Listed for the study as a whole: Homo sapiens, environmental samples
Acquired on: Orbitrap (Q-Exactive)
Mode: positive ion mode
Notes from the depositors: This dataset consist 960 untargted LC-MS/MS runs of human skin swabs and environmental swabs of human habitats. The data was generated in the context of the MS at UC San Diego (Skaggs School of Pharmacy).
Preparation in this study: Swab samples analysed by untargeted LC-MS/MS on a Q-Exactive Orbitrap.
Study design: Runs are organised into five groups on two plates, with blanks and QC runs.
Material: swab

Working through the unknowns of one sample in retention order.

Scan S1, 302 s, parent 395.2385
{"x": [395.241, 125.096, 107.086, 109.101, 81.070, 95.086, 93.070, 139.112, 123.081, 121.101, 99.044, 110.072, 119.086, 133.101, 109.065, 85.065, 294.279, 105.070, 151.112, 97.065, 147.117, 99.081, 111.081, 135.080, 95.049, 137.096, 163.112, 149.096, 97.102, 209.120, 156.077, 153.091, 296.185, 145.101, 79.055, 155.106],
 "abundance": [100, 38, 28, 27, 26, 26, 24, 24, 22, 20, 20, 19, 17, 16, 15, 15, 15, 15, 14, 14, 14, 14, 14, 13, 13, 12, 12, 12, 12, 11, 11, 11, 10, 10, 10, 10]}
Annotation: Low-mass fragments fit 156.077 C6H10N3O2+, 147.117 C11H15+, 145.101 C11H13+, 133.101 C10H13+, 121.101 C9H13+, 119.086 C9H11+, 111.081 C7H11O+, 109.101 C8H13+, 109.065 C7H9O+, 107.086 C8H11+, 105.070 C8H9+, 99.081 C6H11O+, 99.044 C5H7O2+, 97.102 C7H13+, 97.065 C6H9O+, 95.086 C7H11+, 95.049 C6H7O+, 93.070 C7H9+, 85.065 C5H9O+, 81.070 C6H9+, 79.055 C6H7+. Formula candidates: C17H35N2O8+ (91% of fragment height). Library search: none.

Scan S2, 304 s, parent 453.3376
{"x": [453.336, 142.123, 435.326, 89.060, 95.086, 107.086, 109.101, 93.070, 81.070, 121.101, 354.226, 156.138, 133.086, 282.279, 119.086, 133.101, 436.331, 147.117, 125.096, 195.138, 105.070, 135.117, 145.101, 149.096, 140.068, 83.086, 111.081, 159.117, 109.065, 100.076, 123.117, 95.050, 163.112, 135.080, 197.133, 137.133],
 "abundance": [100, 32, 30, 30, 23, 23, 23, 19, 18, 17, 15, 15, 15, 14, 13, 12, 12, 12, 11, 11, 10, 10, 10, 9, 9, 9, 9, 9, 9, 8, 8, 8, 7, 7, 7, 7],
 "assignment": ["C30H45O3+ precursor", "", "C30H43O2+ loss of H2O", "", "C7H11+", "C8H11+", "C8H13+", "C7H9+", "C6H9+", "C9H13+", "", "", "", "", "C9H11+", "C10H13+", "", "C11H15+", "C8H13O+", "C12H19O2+", "C8H9+", "C10H15+", "C11H13+", "C10H13O+", "", "C6H11+", "C7H11O+", "C12H15+", "C7H9O+", "", "C9H15+", "C6H7O+", "C11H15O+", "C9H11O+", "C15H17+", "C10H17+"]}
Annotation: Composition C30H45O3+; not identified further. Confidence 1.00.

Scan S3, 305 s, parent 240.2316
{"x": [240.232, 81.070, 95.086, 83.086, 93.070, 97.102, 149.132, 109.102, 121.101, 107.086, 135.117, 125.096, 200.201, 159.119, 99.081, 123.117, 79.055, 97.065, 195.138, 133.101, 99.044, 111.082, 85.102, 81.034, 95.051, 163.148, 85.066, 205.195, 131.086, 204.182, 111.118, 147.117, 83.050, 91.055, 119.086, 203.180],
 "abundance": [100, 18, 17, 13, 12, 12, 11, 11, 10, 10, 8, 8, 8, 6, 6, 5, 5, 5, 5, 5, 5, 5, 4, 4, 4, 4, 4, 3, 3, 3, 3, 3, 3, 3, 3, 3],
 "assignment": ["C15H30NO+ precursor", "C6H9+", "C7H11+", "C6H11+", "C7H9+", "C7H13+", "", "C8H13+", "C9H13+", "C8H11+", "", "C8H13O+", "C12H26NO+ loss of C3H4", "", "C6H11O+", "C9H15+", "C6H7+", "C6H9O+", "", "", "", "", "C6H13+", "C5H5O+", "", "C12H19+ loss of C3H11NO", "", "C15H25+ loss of H2O + NH3", "", "", "", "", "C5H7O+", "C7H7+", "C9H11+", ""]}
Annotation: Tentative composition C15H30NO+. May be an in-source fragment. Confidence 0.77.

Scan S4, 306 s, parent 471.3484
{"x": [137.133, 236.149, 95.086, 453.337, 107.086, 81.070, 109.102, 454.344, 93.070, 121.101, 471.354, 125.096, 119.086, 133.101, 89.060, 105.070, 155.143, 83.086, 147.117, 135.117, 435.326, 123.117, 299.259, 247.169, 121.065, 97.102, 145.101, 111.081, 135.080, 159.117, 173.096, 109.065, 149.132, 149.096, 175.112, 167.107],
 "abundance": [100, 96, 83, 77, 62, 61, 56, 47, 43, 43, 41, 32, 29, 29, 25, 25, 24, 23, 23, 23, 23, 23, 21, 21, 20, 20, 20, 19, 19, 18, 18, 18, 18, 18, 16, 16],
 "assignment": ["C10H17+", "", "C7H11+", "C30H45O3+ loss of H2O", "C8H11+", "C6H9+", "C8H13+", "C30H46O3+•", "C7H9+", "C9H13+", "", "C8H13O+", "C9H11+", "C10H13+", "", "C8H9+", "C10H19O+", "C6H11+", "C11H15+", "C10H15+", "C30H43O2+ loss of 2 H2O", "C9H15+", "C18H35O3+", "C16H23O2+", "C8H9O+", "C7H13+", "C11H13+", "C7H11O+", "C9H11O+", "C12H15+", "C12H13O+", "C7H9O+", "C11H17+", "C10H13O+", "C12H15O+", "C10H15O2+"]}
Annotation: C30H47O4+; most likely C30H46O4 as [M+H]+. No structure assigned. Confidence 0.88.

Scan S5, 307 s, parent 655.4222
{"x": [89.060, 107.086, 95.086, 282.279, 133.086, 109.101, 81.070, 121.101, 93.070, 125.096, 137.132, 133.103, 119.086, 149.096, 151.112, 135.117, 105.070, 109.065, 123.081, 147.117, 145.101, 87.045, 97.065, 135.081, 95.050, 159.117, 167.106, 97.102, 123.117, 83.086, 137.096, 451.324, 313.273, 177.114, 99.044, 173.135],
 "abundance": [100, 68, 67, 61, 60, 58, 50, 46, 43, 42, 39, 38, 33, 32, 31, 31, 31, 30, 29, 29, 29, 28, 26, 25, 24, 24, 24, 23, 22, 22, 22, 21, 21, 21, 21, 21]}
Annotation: Low-mass fragments fit 159.117 C12H15+, 147.117 C11H15+, 145.101 C11H13+, 137.132 C10H17+, 135.117 C10H15+, 123.117 C9H15+, 121.101 C9H13+, 119.086 C9H11+, 109.101 C8H13+, 107.086 C8H11+, 105.070 C8H9+, 99.044 C5H7O2+, 97.102 C7H13+, 97.065 C6H9O+, 95.086 C7H11+, 95.050 C6H7O+, 93.070 C7H9+, 89.060 C4H9O2+, 87.045 C4H7O2+, 83.086 C6H11+, 81.070 C6H9+. No confident formula. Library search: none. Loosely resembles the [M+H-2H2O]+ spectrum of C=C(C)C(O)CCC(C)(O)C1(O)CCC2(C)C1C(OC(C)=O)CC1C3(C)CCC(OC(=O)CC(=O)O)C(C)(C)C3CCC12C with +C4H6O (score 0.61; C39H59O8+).

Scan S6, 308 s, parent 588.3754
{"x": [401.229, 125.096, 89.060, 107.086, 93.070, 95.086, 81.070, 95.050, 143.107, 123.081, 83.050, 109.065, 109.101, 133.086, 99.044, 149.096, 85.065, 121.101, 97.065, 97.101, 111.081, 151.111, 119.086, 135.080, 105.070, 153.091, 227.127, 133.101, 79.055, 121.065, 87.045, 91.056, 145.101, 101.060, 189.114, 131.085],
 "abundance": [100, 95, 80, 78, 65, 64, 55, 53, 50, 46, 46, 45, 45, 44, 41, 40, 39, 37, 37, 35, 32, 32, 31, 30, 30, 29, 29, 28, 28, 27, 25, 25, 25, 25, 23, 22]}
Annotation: Low-mass fragments fit 145.101 C11H13+, 133.101 C10H13+, 131.085 C10H11+, 121.101 C9H13+, 119.086 C9H11+, 109.101 C8H13+, 109.065 C7H9O+, 107.086 C8H11+, 105.070 C8H9+, 101.060 C5H9O2+, 99.044 C5H7O2+, 97.101 C7H13+, 97.065 C6H9O+, 95.086 C7H11+, 95.050 C6H7O+, 93.070 C7H9+, 89.060 C4H9O2+, 87.045 C4H7O2+, 85.065 C5H9O+, 83.050 C5H7O+, 81.070 C6H9+, 79.055 C6H7+. No confident formula. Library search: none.

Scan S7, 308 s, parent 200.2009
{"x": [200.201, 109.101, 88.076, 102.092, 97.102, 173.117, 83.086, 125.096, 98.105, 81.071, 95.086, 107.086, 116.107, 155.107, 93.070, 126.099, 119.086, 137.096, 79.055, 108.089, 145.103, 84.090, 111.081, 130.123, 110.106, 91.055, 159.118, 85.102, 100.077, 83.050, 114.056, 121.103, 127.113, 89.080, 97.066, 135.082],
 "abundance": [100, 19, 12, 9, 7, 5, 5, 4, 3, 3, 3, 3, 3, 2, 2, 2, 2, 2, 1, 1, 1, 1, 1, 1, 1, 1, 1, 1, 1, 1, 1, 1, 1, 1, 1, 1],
 "assignment": ["C12H26NO+ precursor", "C8H13+ loss of C4H13NO", "C4H10NO+", "C5H12NO+ loss of C7H14", "C7H13+", "", "C6H11+", "", "", "C6H9+", "C7H11+", "C8H11+ loss of C4H15NO", "C6H14NO+ loss of C6H12", "", "C7H9+", "", "", "", "C6H7+", "", "", "", "", "C7H16NO+ loss of C5H10", "", "", "", "", "", "", "", "", "", "", "", ""]}
Annotation: Tentatively Dodecanamide, CCCCCCCCCCCC(N)=O or a related isomer (C12H25NO, [M+H]+). Confidence 0.69.
Candidates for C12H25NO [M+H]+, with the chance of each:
Dodecanamide, CCCCCCCCCCCC(N)=O 0.69
something else 0.31

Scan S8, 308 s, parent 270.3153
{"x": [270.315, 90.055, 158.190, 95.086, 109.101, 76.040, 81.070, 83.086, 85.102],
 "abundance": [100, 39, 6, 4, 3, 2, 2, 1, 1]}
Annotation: Composition C18H40N+; not identified further.

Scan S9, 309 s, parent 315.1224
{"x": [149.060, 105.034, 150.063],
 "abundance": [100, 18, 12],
 "assignment": ["C9H9O2+", "C7H5O+", ""]}
Annotation: [M+H]+ of C18H18O5; probably Diethylene glycol dibenzoate, O=C(OCCOCCOC(=O)c1ccccc1)c1ccccc1 or a near isomer. Confidence 0.89.
Candidates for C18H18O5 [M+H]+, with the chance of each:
Diethylene glycol dibenzoate, O=C(OCCOCCOC(=O)c1ccccc1)c1ccccc1 0.42
something else 0.58

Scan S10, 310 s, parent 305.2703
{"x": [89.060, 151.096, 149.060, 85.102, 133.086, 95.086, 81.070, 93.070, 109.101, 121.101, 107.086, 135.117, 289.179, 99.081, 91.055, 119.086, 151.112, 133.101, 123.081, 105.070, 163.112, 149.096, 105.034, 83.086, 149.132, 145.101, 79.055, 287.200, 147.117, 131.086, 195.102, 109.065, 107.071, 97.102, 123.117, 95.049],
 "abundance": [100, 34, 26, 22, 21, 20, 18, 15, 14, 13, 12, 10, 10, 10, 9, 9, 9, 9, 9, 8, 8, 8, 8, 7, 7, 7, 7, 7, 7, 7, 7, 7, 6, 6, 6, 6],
 "assignment": ["", "C6H15O4+", "", "C6H13+", "", "C7H11+", "C6H9+", "C7H9+", "C8H13+", "C9H13+", "C8H11+", "C10H15+", "", "C6H11O+", "C7H7+", "C9H11+", "C10H15O+", "C10H13+", "C8H11O+", "C8H9+", "", "", "", "C6H11+", "C11H17+", "", "C6H7+", "", "C11H15+", "", "", "C7H9O+", "C4H11O3+", "C7H13+", "C9H15+", "C6H7O+"]}
Annotation: C17H37O4+; most likely C17H36O4 as [M+H]+. No structure assigned. Class: Organooxygen compounds. A better scan would help confirm this. Confidence 0.84.
Candidates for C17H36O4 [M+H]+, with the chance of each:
2-[2-(2-undecoxyethoxy)ethoxy]ethanol, CCCCCCCCCCCOCCOCCOCCO 0.38
something else 0.62

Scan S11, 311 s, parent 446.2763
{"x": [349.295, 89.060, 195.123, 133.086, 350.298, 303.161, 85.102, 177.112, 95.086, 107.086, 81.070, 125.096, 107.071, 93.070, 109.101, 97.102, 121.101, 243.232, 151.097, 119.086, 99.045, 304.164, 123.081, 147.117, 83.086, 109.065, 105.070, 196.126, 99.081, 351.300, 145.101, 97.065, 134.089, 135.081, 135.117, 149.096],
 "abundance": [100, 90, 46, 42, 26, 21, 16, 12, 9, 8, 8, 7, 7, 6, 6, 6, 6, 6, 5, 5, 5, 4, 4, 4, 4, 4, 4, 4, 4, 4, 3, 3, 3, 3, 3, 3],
 "assignment": ["C19H41O5+ loss of H3NO3S", "C4H9O2+", "C8H19O5+", "C6H13O3+", "", "", "C6H13+", "C8H17O4+", "C7H11+", "C8H11+", "C6H9+", "C8H13O+", "C4H11O3+", "C7H9+", "C8H13+", "C7H13+", "C9H13+", "C15H31O2+", "C6H15O4+", "C9H11+", "C5H7O2+", "", "C8H11O+", "C11H15+", "", "", "", "", "", "", "", "", "", "", "", ""]}
Annotation: Tentative composition C19H44NO8S+. A better scan would help confirm this. Confidence 0.68.
Candidates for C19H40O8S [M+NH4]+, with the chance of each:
CCCCCCCCCCCOCCOCCOCCOCCOS(=O)(=O)O 0.37
something else 0.63

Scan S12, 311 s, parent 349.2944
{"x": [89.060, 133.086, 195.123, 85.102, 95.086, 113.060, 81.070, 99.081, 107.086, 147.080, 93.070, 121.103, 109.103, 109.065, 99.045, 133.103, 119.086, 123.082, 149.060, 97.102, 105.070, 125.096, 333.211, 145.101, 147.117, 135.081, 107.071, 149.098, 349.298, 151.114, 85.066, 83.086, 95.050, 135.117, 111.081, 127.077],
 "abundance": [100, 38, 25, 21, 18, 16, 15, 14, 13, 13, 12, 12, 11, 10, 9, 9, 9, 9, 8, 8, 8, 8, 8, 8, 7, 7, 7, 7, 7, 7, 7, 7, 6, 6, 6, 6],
 "assignment": ["", "", "C8H19O5+", "C6H13+", "C7H11+", "C6H9O2+", "C6H9+", "C6H11O+", "C8H11+", "", "C7H9+", "", "", "C7H9O+", "C5H7O2+", "", "C9H11+", "", "", "C7H13+", "C8H9+", "C8H13O+", "", "C11H13+", "C11H15+", "C9H11O+", "C4H11O3+", "", "C19H41O5+ precursor", "", "", "C6H11+", "C6H7O+", "C10H15+", "C7H11O+", ""]}
Annotation: Tentatively 2-[2-[2-(2-undecoxyethoxy)ethoxy]ethoxy]ethanol, CCCCCCCCCCCOCCOCCOCCOCCO or a related isomer (C19H40O5, [M+H]+). Class: Organooxygen compounds. Confidence 0.51.
Candidates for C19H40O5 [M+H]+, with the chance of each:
2-[2-[2-(2-undecoxyethoxy)ethoxy]ethoxy]ethanol, CCCCCCCCCCCOCCOCCOCCOCCO 0.51
2-[2-[2-[2-(3-methyldecoxy)ethoxy]ethoxy]ethoxy]ethanol, CCCCCCCC(C)CCOCCOCCOCCOCCO 0.05
something else 0.44

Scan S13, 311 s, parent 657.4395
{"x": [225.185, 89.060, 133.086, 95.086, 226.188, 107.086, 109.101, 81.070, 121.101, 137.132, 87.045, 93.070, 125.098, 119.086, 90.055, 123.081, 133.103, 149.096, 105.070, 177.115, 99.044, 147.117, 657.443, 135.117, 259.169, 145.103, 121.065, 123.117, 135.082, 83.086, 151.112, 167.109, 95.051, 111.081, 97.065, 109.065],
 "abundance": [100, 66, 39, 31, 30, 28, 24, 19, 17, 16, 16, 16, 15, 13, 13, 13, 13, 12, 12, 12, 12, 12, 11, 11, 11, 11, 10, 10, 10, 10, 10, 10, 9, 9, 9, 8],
 "assignment": ["C14H25O2+", "C4H9O2+", "C6H13O3+", "C7H11+", "", "C8H11+", "C8H13+", "C6H9+", "C9H13+", "C10H17+", "C4H7O2+", "C7H9+", "", "C9H11+", "", "C8H11O+", "", "C10H13O+", "C8H9+", "", "C5H7O2+", "C11H15+", "C32H65O13+ precursor", "C10H15+", "C17H23O2+", "", "C8H9O+", "C9H15+", "", "C6H11+", "C10H15O+", "", "", "C7H11O+", "C6H9O+", "C7H9O+"]}
Annotation: [M+H]+ of C32H64O13; best candidate, uncertain: CCCCCCCCCC(=O)OCCOCCOCCOCCOCCOCCOCCOCCOCCOCCOCCO. A better scan would help confirm this. Confidence 0.59.
Candidates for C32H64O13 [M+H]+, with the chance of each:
CCCCCCCCCC(=O)OCCOCCOCCOCCOCCOCCOCCOCCOCCOCCOCCO 0.59
something else 0.41

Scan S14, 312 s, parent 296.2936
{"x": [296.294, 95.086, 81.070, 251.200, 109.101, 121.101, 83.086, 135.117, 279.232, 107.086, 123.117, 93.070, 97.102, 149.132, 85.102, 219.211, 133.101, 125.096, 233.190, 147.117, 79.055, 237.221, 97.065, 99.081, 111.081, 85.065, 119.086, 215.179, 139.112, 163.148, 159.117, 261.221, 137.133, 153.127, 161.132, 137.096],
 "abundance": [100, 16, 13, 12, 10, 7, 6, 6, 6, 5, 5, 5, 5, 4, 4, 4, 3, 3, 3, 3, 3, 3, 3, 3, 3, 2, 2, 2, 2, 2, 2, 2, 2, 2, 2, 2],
 "assignment": ["C19H38NO+ precursor", "C7H11+", "C6H9+", "", "C8H13+", "C9H13+", "C6H11+", "C10H15+", "", "C8H11+", "C9H15+", "C7H9+", "C7H13+", "C11H17+", "C6H13+", "C16H27+ loss of C3H11NO", "C10H13+", "C8H13O+", "", "C11H15+", "C6H7+", "C16H29O+ loss of C3H9N", "C6H9O+", "C6H11O+", "C7H11O+", "C5H9O+", "C9H11+", "", "C9H15O+", "", "", "", "C10H17+", "C10H17O+", "C12H17+", "C9H13O+"]}
Annotation: Tentative composition C19H38NO+. A better scan would help confirm this. Confidence 0.75.

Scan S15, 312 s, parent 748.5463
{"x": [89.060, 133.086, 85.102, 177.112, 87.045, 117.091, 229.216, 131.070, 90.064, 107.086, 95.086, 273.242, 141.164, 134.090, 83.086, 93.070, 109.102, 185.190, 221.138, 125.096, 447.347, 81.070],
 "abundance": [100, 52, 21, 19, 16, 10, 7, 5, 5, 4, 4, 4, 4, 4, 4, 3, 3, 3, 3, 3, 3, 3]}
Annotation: Formula candidates: C40H79NO9P+ (93% of fragment height). The first would be C40H78NO9P as [M+H]+. If C40H79NO9P+: assigned ions: 229.216 C14H29O2+, 131.070 C6H11O3+, 117.091 C6H13O2+, 107.086 C8H11+, 95.086 C7H11+, 87.045 C4H7O2+, 85.102 C6H13+. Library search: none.

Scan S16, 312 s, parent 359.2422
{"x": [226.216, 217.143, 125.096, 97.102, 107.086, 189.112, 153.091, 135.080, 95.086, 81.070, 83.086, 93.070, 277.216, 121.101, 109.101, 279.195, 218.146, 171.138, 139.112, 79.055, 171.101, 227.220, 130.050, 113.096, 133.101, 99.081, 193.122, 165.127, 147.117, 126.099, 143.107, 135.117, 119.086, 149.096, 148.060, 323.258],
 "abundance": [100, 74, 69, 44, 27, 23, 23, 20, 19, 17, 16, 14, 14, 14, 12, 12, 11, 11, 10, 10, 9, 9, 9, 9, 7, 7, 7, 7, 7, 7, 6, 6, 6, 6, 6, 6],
 "assignment": ["", "C11H21O4+", "C8H13O+", "C7H13+", "C8H11+", "C9H17O4+", "C9H13O2+", "C9H11O+", "C7H11+", "C6H9+", "C6H11+", "C7H9+", "C18H29O2+ loss of CH6O4", "C9H13+", "C8H13+", "C17H27O3+ loss of C2H8O3", "", "C10H19O2+", "C9H15O+", "C6H7+", "C9H15O3+", "", "", "C7H13O+", "C10H13+", "C6H11O+", "C12H17O2+", "C11H17O+", "C11H15+", "", "C8H15O2+", "C10H15+", "C9H11+", "C10H13O+", "", ""]}
Annotation: C19H35O6+; most likely C19H34O6 as [M+H]+. No structure assigned. Confidence 0.82.
